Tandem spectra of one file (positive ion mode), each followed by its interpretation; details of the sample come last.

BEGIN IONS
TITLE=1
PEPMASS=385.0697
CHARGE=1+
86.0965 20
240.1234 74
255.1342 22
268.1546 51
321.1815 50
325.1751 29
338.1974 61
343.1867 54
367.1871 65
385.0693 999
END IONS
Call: Fragments with one fitting formula: 86.0965 C5H12N+. Often a marker: 86.0965 (leucine or isoleucine immonium); isomers are possible. No confident formula. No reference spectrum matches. RT 200 s.

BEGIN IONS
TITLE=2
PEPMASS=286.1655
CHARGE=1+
86.0965 277 C5H12N+
113.0598 999 C6H9O2+
114.0550 361 C5H8NO2+
128.1071 567 C7H14NO+
139.0393 102 C7H7O3+
156.1021 159 C8H14NO2+
165.0548 396
168.1021 86 C9H14NO2+
250.1439 93 C14H20NO3+ (loss of 2 H2O)
268.1545 92 C14H22NO4+ (loss of H2O)
END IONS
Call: Ion C14H24NO5+, likely [M+H]+ of C14H23NO5; structure open. RT 200 s.

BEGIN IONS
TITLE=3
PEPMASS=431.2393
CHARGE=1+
72.0809 239
86.0965 83
123.0805 999 C8H11O+
124.0839 47
214.1080 44
216.1233 55
217.1547 41
227.1393 54
367.2223 45
431.2376 71 precursor
END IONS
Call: Best ion formula, uncertain: C23H36NaO6+. Another ion of the same compound would help confirm this. RT 220 s.

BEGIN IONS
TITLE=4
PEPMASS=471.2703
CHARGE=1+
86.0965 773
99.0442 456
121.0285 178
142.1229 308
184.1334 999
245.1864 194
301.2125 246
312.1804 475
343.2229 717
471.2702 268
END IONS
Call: Ranked ion formulas (unconfirmed): C23H39N2O8+ (score 0.59, explains 97%). Under C23H39N2O8+: assigned ions: 343.2229 C17H31N2O5+, 312.1804 C16H26NO5+, 301.2125 C15H29N2O4+, 245.1864 C12H25N2O3+, 184.1334 C10H18NO2+, 142.1229 C8H16NO+, 121.0285 C7H5O2+, 99.0442 C5H7O2+, 86.0965 C5H12N+. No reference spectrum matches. RT 222 s.

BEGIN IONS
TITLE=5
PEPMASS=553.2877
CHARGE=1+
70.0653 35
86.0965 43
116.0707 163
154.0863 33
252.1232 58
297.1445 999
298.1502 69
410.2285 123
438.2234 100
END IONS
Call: Fragments with one fitting formula: 116.0707 C5H10NO2+. Ranked ion formulas (unconfirmed): C26H41N4O9+ (score 0.25, explains 94%). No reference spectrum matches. RT 223 s.

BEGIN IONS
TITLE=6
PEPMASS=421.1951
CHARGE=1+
86.0966 22 C5H12N+
154.0840 77 C6H13NNaO2+
166.0863 19 C9H12NO2+
225.0736 34 C9H14NaO5+
240.1231 48 C12H18NO4+
262.1051 105 C12H17NNaO4+
308.1105 240 C13H19NNaO6+
309.1150 22
403.2135 22
421.1923 999 precursor
END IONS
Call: Ion C19H30N2NaO7+, likely [M+Na]+ of C19H30N2O7; structure open. Another ion of the same compound would help confirm this. RT 225 s.

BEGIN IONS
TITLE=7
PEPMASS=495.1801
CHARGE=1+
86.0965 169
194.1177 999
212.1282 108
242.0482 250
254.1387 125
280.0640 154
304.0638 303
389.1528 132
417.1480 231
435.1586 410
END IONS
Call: Neutral losses: C2H4O2 to 435.1586. Fragments with one fitting formula: 86.0965 C5H12N+. Ranked ion formulas (unconfirmed): C23H31N2O8S+ (score 0.47, explains 97%). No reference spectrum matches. RT 236 s.

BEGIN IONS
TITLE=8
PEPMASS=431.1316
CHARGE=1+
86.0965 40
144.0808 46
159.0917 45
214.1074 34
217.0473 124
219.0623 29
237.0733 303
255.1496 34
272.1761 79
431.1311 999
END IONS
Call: Fragments with one fitting formula: 159.0917 C10H11N2+, 144.0808 C10H10N+, 86.0965 C5H12N+. No confident formula. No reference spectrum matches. RT 236 s.

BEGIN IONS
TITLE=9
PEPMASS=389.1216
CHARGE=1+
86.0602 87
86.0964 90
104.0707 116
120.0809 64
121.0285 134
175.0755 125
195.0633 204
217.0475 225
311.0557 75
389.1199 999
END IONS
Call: The ion at 195.0633 would be the monomer if this is a proton-bound dimer. Fragments with one fitting formula: 120.0809 C8H10N+, 104.0707 C4H10NO2+, 86.0964 C5H12N+, 86.0602 C4H8NO+. Often a marker: 120.0809 (phenylalanine immonium), 86.0964 (leucine or isoleucine immonium); isomers are possible. No confident formula. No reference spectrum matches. RT 237 s.

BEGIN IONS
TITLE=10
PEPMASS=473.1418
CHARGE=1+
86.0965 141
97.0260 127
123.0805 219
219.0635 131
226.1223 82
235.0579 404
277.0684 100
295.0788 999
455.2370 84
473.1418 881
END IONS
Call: Fragments with one fitting formula: 123.0805 C8H11O+, 86.0965 C5H12N+. No confident formula. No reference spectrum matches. RT 238 s.

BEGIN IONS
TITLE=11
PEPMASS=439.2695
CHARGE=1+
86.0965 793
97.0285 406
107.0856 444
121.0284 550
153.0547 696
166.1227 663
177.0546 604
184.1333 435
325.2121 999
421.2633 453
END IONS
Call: Fragments with one fitting formula: 166.1227 C10H16NO+, 153.0547 C8H9O3+, 107.0856 C8H11+, 97.0285 C5H5O2+, 86.0965 C5H12N+. Often a marker: 86.0965 (leucine or isoleucine immonium); isomers are possible. No confident formula. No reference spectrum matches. RT 242 s.

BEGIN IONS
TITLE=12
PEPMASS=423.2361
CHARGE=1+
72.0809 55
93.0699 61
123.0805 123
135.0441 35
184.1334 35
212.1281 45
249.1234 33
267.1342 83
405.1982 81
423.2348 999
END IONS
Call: Fragments with one fitting formula: 123.0805 C8H11O+, 93.0699 C7H9+, 72.0809 C4H10N+. No confident formula. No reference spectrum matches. RT 257 s.

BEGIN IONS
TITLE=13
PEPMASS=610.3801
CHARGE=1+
58.0654 550 C3H8N+
86.0964 354 C5H12N+
114.0550 999 C5H8NO2+
164.1070 268 C10H14NO+
175.1078 560 C7H15N2O3+
192.1019 599 C11H14NO2+
202.1074 285 C9H16NO4+
287.1601 589 C13H23N2O5+
497.2968 416 C24H41N4O7+
610.3805 882 precursor
END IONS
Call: Tentatively Hydroxydestruxin B, CCC(C)C1NC(=O)C2CCCN2C(=O)C(CC(C)(C)O)OC(=O)CCNC(=O)C(C)N(C)C(=O)C(C(C)C)N(C)C1=O or a related isomer (C30H51N5O8, [M+H]+). Class: Peptidomimetics. RT 267 s.
Possible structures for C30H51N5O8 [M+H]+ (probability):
Hydroxydestruxin B, CCC(C)C1NC(=O)C2CCCN2C(=O)C(CC(C)(C)O)OC(=O)CCNC(=O)C(C)N(C)C(=O)C(C(C)C)N(C)C1=O 26%
other 74%

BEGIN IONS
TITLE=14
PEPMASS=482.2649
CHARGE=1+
105.0700 53 C8H9+
107.0492 44 C7H7O+
134.0965 999 C9H12N+
135.1000 49
136.0758 100 C8H10NO+
162.0914 755 C10H12NO+
190.0864 340 C11H12NO2+
251.1392 524 C13H19N2O3+
365.2222 74 C23H29N2O2+
393.2172 119 C24H29N2O3+ (loss of C3H7NO2)
END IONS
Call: Ion C27H36N3O5+, likely [M+H]+ of C27H35N3O5; structure open. Class: Carboxylic acids and derivatives. RT 281 s.

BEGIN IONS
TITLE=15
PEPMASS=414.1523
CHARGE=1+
58.0654 485 C3H8N+
171.1492 118
199.1447 97
217.0474 144 C10H10NaO4+
220.0946 259 C10H15NNaO3+
231.1381 192 C15H19O2+
256.1809 127
312.1707 350 C18H25NaO3+•
372.1419 149 C18H23NNaO6+ (loss of C2H2O)
414.1538 999 precursor
END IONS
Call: Ion C20H25NNaO7+, likely [M+Na]+ of C20H25NO7; structure open. Another ion of the same compound would help confirm this. RT 285 s.

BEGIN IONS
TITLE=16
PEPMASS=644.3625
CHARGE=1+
134.0965 403 C9H12N+
162.0914 427 C10H12NO+
190.0864 205 C11H12NO2+
297.1598 59 C18H21N2O2+
325.1548 186 C19H21N2O3+
392.0667 55
448.1292 62
482.2654 39
616.3676 39 C30H51N5NaO7+ (loss of CO)
644.3626 999 precursor
END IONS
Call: Best ion formula, uncertain: C31H51N5NaO8+. Another ion of the same compound would help confirm this. RT 300 s.

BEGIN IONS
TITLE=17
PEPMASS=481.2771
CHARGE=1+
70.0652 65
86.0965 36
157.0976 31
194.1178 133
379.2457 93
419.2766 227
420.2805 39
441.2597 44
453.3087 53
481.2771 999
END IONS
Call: Fragments with one fitting formula: 157.0976 C7H13N2O2+, 86.0965 C5H12N+, 70.0652 C4H8N+. Often a marker: 86.0965 (leucine or isoleucine immonium), 70.0652 (proline immonium); isomers are possible. Ranked ion formulas (unconfirmed): C22H37N6O6+ (score 0.11, explains 86%). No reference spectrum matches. RT 307 s.

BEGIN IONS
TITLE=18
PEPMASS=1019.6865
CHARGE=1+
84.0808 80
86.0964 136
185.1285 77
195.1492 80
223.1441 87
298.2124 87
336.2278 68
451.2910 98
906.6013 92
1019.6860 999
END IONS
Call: Fragments with one fitting formula: 86.0964 C5H12N+, 84.0808 C5H10N+. Often a marker: 86.0964 (leucine or isoleucine immonium), 84.0808 (lysine or pipecolate immonium); isomers are possible. No confident formula. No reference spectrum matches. RT 318 s.

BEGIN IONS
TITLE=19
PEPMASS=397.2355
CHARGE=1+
57.0702 544 C4H9+
69.0700 766 C5H9+
81.0699 973 C6H9+
83.0856 825 C6H11+
95.0855 911 C7H11+
97.1013 876 C7H13+
109.1013 742 C8H13+
263.2370 652
299.2596 655
397.2353 999 precursor
END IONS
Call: Best ion formula, uncertain: C25H33O4+. RT 320 s.

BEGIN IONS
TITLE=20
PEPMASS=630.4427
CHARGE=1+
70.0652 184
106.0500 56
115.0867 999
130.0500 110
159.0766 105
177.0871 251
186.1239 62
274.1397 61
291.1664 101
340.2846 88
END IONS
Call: Fragments with one fitting formula: 159.0766 C6H11N2O3+, 130.0500 C5H8NO3+, 115.0867 C5H11N2O+, 106.0500 C3H8NO3+, 70.0652 C4H8N+. Often a marker: 70.0652 (proline immonium); isomers are possible. Ranked ion formulas (unconfirmed): C31H60N5O8+ (score 0.18, explains 91%). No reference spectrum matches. RT 341 s.

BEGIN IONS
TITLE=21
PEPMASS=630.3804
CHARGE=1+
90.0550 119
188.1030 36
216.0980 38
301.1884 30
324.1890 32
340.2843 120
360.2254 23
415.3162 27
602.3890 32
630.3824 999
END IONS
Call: Fragments with one fitting formula: 90.0550 C3H8NO2+. No confident formula. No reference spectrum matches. RT 342 s.

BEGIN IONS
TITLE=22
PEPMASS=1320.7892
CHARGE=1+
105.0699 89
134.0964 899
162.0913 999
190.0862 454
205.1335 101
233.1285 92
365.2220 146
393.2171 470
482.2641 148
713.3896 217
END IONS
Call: Fragments with one fitting formula: 134.0964 C9H12N+, 105.0699 C8H9+. No confident formula. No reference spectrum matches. RT 359 s.

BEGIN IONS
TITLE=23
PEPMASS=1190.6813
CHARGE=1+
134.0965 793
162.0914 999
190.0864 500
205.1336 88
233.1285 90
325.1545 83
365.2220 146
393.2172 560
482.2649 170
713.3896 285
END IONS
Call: Fragments with one fitting formula: 134.0965 C9H12N+. No confident formula. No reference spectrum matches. RT 359 s.

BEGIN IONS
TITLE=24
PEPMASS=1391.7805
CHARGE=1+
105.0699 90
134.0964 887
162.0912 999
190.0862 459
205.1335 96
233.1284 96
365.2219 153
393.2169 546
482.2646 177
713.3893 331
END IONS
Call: Fragments with one fitting formula: 134.0964 C9H12N+, 105.0699 C8H9+. No confident formula. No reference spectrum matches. RT 363 s.

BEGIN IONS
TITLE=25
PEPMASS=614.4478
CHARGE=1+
70.0652 195 C4H8N+
106.0499 56 C3H8NO3+
115.0866 999 C5H11N2O+
130.0499 129 C5H8NO3+
159.0764 100 C6H11N2O3+
169.0972 50 C8H13N2O2+
177.0870 236 C6H13N2O4+
291.1663 68 C11H23N4O5+
438.3689 52 C25H48N3O3+
614.4484 176 precursor
END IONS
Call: Best ion formula, uncertain: C31H60N5O7+. RT 365 s.

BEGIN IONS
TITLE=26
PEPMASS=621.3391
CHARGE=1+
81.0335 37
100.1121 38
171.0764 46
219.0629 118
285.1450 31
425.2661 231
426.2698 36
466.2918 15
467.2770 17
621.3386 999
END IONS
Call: Fragments with one fitting formula: 171.0764 C7H11N2O3+, 100.1121 C6H14N+, 81.0335 C5H5O+. No confident formula. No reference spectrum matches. RT 378 s.

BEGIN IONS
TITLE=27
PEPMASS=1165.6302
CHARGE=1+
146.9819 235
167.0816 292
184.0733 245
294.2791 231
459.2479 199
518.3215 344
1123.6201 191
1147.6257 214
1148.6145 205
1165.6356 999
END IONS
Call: Neutral losses: C2H2O to 1123.6201. Fragments with one fitting formula: 167.0816 C8H11N2O2+. No confident formula. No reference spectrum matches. RT 379 s.

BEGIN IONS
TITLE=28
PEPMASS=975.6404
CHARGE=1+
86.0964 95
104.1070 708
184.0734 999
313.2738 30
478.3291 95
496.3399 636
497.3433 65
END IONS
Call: Fragments with one fitting formula: 104.1070 C5H14NO+, 86.0964 C5H12N+. Often a marker: 104.1070 (choline); isomers are possible. No confident formula. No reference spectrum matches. RT 388 s.

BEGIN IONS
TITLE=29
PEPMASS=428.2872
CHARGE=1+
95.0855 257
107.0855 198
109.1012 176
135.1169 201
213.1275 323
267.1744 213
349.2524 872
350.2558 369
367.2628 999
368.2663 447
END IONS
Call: Best ion formula, uncertain: C27H39O4+. What was isolated is the M+1 isotope of that ion. RT 391 s.

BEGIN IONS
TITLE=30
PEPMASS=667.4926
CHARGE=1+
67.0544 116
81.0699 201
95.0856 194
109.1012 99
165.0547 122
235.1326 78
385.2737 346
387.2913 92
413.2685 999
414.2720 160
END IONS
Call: Ranked ion formulas (unconfirmed): C42H67O6+ (score 0.89, explains 86%). If right, neutral C42H66O6, [M+H]+. Under C42H67O6+: fragment formulas: 413.2685 C26H37O4+, 385.2737 C25H37O3+, 235.1326 C14H19O3+, 165.0547 C9H9O3+, 109.1012 C8H13+, 95.0856 C7H11+, 81.0699 C6H9+, 67.0544 C5H7+. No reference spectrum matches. RT 392 s.

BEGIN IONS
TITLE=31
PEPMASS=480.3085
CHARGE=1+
170.1539 96 C10H20NO+
308.2947 999 C20H38NO+
309.2982 121
339.2892 165 C21H39O3+
END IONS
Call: Probably LPE 18:1, C23H46NO7P, as [M+H]+. RT 410 s.

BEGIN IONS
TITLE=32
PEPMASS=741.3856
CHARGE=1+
107.0491 68 C7H7O+
117.0546 46 C5H9O3+
134.0964 999 C9H12N+
135.0999 55
306.2790 109 C20H36NO+
381.2997 31
421.2120 136 C25H29N2O4+
END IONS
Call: Best ion formula, uncertain: C43H49N8O4+. RT 413 s.

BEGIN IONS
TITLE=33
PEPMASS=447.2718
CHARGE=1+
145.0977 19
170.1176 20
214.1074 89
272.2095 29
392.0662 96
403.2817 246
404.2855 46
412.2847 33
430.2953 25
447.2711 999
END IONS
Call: Ion C24H40NaO6+, likely [M+Na]+ of C24H40O6; structure open. RT 420 s.

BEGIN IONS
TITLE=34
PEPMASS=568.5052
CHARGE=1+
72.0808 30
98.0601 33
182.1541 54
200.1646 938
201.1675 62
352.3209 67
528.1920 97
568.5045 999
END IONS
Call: Ranked ion formulas (unconfirmed): C33H66N3O4+ (score 0.25, explains 79%). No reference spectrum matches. RT 429 s.

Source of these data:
Source: Alternaria
Acquired on: Q Exactive
Preparation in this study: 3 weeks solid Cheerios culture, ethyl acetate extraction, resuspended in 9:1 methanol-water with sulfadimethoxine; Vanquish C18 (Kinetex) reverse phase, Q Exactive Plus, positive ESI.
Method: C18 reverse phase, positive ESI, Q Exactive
Time: 3 weeks
Extract: ethyl acetate
Material: fungal culture extract
Dataset: Chemical and Genetic Fungal Diversity
Keywords: LCMS, ALTERNARIA
